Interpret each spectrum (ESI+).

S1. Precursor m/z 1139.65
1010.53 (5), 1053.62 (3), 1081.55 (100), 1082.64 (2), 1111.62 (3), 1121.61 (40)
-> Tentative composition C60H92KN8O11+. Another ion of the same compound would help confirm this. RT 48.5 min. Energy setting: 35.

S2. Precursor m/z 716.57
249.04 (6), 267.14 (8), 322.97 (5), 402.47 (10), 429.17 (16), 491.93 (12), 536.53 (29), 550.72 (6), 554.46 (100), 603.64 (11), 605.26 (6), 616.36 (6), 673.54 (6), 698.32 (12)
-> Tentative composition C40H78NO9+. A better scan would help confirm this. RT 48.5 min. Energy setting: 35.

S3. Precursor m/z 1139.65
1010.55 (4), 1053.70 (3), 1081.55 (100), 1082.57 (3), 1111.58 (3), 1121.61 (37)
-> Tentative composition C60H92KN8O11+. Another ion of the same compound would help confirm this. RT 48.5 min. Energy setting: 35.

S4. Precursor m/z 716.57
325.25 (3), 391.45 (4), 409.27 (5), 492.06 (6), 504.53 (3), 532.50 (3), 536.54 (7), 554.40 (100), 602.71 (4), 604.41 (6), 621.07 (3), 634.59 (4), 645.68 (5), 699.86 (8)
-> Tentative composition C40H78NO9+. A better scan would help confirm this. RT 48.5 min. Energy setting: 35.

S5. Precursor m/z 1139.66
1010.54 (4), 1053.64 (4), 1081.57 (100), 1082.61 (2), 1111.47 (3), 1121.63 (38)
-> Likely Aureobasidin A, CCC(C)C1NC(=O)C2CCCN2C(=O)C(Cc2ccccc2)N(C)C(=O)C(Cc2ccccc2)NC(=O)C(C(C)C)N(C)C(=O)C(C(C)CC)OC(=O)C(C(C)(C)O)N(C)C(=O)C(CC(C)C)NC(=O)C(C(C)C)N(C)C1=O or a close isomer (C60H92N8O11, [M+K]+). Another ion of the same compound would help confirm this. RT 48.5 min. Energy setting: 35.

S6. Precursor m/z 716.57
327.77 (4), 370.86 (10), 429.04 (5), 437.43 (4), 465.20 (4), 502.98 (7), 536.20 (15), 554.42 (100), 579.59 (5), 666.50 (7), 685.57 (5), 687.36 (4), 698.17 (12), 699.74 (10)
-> Tentative composition C40H78NO9+. A better scan would help confirm this. RT 48.5 min. Energy setting: 35.

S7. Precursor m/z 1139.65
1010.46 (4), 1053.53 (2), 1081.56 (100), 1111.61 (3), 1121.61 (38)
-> Tentative composition C60H92KN8O11+. Another ion of the same compound would help confirm this. RT 48.6 min. Energy setting: 35.

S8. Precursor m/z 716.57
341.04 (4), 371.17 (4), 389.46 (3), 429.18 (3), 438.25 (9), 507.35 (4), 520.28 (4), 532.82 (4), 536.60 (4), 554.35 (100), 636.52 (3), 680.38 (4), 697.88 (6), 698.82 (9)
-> Tentative composition C40H78NO9+. A better scan would help confirm this. RT 48.6 min. Energy setting: 35.

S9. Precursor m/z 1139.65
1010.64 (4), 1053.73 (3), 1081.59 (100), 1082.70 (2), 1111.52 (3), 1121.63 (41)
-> Likely Aureobasidin A, CCC(C)C1NC(=O)C2CCCN2C(=O)C(Cc2ccccc2)N(C)C(=O)C(Cc2ccccc2)NC(=O)C(C(C)C)N(C)C(=O)C(C(C)CC)OC(=O)C(C(C)(C)O)N(C)C(=O)C(CC(C)C)NC(=O)C(C(C)C)N(C)C1=O or a close isomer (C60H92N8O11, [M+K]+). Another ion of the same compound would help confirm this. RT 48.6 min. Energy setting: 35.

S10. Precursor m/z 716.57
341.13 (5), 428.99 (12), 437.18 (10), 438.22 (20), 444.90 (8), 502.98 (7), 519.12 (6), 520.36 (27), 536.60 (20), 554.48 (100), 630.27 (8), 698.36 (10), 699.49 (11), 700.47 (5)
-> Tentative composition C40H78NO9+. A better scan would help confirm this. RT 48.6 min. Energy setting: 35.

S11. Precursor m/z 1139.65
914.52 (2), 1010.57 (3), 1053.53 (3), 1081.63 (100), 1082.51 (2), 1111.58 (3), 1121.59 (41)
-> Tentative composition C60H92KN8O11+. Another ion of the same compound would help confirm this. RT 48.6 min. Energy setting: 35.

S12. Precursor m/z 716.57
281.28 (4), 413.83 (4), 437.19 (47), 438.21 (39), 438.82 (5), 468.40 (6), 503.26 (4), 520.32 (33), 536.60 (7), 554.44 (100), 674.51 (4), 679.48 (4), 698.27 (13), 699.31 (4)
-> Tentative composition C40H78NO9+. A better scan would help confirm this. RT 48.6 min. Energy setting: 35.

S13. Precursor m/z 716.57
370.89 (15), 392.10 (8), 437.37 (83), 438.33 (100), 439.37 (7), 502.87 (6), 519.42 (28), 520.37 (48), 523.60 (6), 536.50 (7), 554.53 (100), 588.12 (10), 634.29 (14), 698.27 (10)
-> Tentative composition C40H78NO9+. A better scan would help confirm this. RT 48.7 min. Energy setting: 35.

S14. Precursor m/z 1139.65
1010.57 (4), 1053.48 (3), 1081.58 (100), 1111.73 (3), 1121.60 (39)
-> Likely Aureobasidin A, CCC(C)C1NC(=O)C2CCCN2C(=O)C(Cc2ccccc2)N(C)C(=O)C(Cc2ccccc2)NC(=O)C(C(C)C)N(C)C(=O)C(C(C)CC)OC(=O)C(C(C)(C)O)N(C)C(=O)C(CC(C)C)NC(=O)C(C(C)C)N(C)C1=O or a close isomer (C60H92N8O11, [M+K]+). Another ion of the same compound would help confirm this. RT 48.7 min. Energy setting: 35.

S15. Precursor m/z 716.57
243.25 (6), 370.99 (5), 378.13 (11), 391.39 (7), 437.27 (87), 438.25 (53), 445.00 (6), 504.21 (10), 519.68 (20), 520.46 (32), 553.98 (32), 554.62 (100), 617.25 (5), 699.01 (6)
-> Tentative composition C40H78NO9+. A better scan would help confirm this. RT 48.7 min. Energy setting: 35.

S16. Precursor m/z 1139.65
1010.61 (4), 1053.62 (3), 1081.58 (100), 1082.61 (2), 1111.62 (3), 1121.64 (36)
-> Likely Aureobasidin A, CCC(C)C1NC(=O)C2CCCN2C(=O)C(Cc2ccccc2)N(C)C(=O)C(Cc2ccccc2)NC(=O)C(C(C)C)N(C)C(=O)C(C(C)CC)OC(=O)C(C(C)(C)O)N(C)C(=O)C(CC(C)C)NC(=O)C(C(C)C)N(C)C1=O or a close isomer (C60H92N8O11, [M+K]+). Another ion of the same compound would help confirm this. RT 48.7 min. Energy setting: 35.

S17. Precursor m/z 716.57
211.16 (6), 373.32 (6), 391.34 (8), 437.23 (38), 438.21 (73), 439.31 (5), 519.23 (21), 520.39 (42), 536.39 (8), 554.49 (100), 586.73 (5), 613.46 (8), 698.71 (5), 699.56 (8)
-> Tentative composition C40H78NO9+. A better scan would help confirm this. RT 48.7 min. Energy setting: 35.

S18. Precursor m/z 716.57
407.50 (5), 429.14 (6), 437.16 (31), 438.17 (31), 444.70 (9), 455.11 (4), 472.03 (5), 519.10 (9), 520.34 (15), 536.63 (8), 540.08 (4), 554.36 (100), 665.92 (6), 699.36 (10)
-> Tentative composition C40H78NO9+. A better scan would help confirm this. RT 48.8 min. Energy setting: 35.

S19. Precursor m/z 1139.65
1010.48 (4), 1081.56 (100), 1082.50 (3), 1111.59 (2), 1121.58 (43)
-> Tentative composition C60H92KN8O11+. Another ion of the same compound would help confirm this. RT 48.8 min. Energy setting: 35.

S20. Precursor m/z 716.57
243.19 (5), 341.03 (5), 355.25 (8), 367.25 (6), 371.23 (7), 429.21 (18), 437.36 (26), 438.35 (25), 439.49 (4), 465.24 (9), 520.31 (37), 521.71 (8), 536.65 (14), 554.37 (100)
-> Tentative composition C40H78NO9+. A better scan would help confirm this. RT 48.8 min. Energy setting: 35.

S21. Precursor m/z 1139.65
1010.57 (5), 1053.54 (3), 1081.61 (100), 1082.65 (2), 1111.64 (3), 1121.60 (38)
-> Tentatively Aureobasidin A, CCC(C)C1NC(=O)C2CCCN2C(=O)C(Cc2ccccc2)N(C)C(=O)C(Cc2ccccc2)NC(=O)C(C(C)C)N(C)C(=O)C(C(C)CC)OC(=O)C(C(C)(C)O)N(C)C(=O)C(CC(C)C)NC(=O)C(C(C)C)N(C)C1=O or a related isomer (C60H92N8O11, [M+K]+). Likely class: Peptidomimetics. Another ion of the same compound would help confirm this. RT 48.8 min. Energy setting: 35.

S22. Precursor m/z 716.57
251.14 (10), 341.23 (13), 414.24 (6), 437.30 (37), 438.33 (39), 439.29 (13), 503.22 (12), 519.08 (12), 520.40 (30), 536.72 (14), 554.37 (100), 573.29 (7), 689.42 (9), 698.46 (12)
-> Tentative composition C40H78NO9+. A better scan would help confirm this. RT 48.8 min. Energy setting: 35.

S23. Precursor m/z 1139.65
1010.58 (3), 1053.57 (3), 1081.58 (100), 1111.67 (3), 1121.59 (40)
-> Tentatively Aureobasidin A, CCC(C)C1NC(=O)C2CCCN2C(=O)C(Cc2ccccc2)N(C)C(=O)C(Cc2ccccc2)NC(=O)C(C(C)C)N(C)C(=O)C(C(C)CC)OC(=O)C(C(C)(C)O)N(C)C(=O)C(CC(C)C)NC(=O)C(C(C)C)N(C)C1=O or a related isomer (C60H92N8O11, [M+K]+). Another ion of the same compound would help confirm this. RT 48.8 min. Energy setting: 35.

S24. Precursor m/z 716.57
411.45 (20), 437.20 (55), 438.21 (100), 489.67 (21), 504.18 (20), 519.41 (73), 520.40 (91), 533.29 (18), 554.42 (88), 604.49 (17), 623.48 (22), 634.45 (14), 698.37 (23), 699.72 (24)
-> Tentative composition C40H78NO9+. A better scan would help confirm this. RT 48.9 min. Energy setting: 35.

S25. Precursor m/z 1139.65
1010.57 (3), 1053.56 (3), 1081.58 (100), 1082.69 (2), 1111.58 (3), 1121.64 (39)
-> Tentatively Aureobasidin A, CCC(C)C1NC(=O)C2CCCN2C(=O)C(Cc2ccccc2)N(C)C(=O)C(Cc2ccccc2)NC(=O)C(C(C)C)N(C)C(=O)C(C(C)CC)OC(=O)C(C(C)(C)O)N(C)C(=O)C(CC(C)C)NC(=O)C(C(C)C)N(C)C1=O or a related isomer (C60H92N8O11, [M+K]+). Another ion of the same compound would help confirm this. RT 48.9 min. Energy setting: 35.

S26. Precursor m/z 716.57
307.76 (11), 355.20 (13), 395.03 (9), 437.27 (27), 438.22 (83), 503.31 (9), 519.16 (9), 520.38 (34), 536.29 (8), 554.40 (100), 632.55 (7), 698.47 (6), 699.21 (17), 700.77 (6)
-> Tentative composition C40H78NO9+. A better scan would help confirm this. RT 48.9 min. Energy setting: 35.

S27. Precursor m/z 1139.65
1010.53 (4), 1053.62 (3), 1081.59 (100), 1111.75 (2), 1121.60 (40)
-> Tentatively Aureobasidin A, CCC(C)C1NC(=O)C2CCCN2C(=O)C(Cc2ccccc2)N(C)C(=O)C(Cc2ccccc2)NC(=O)C(C(C)C)N(C)C(=O)C(C(C)CC)OC(=O)C(C(C)(C)O)N(C)C(=O)C(CC(C)C)NC(=O)C(C(C)C)N(C)C1=O or a related isomer (C60H92N8O11, [M+K]+). Likely class: Peptidomimetics. Another ion of the same compound would help confirm this. RT 48.9 min. Energy setting: 35.

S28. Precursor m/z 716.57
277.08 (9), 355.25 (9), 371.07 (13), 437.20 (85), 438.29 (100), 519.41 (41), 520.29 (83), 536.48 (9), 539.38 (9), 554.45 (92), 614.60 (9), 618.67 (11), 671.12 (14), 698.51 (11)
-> Tentative composition C40H78NO9+. A better scan would help confirm this. RT 48.9 min. Energy setting: 35.

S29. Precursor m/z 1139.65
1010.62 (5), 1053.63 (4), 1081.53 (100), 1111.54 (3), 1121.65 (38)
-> Tentative composition C60H92KN8O11+. Another ion of the same compound would help confirm this. RT 48.9 min. Energy setting: 35.

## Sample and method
Source given for the study: Brassica oleracea var. capitata
Instrument: LTQ-FT (Thermo Fisher Scientific)
This injection: tissue: leaf; organism: Brassica oleracea var. capitata; cultivar: T-767
Title: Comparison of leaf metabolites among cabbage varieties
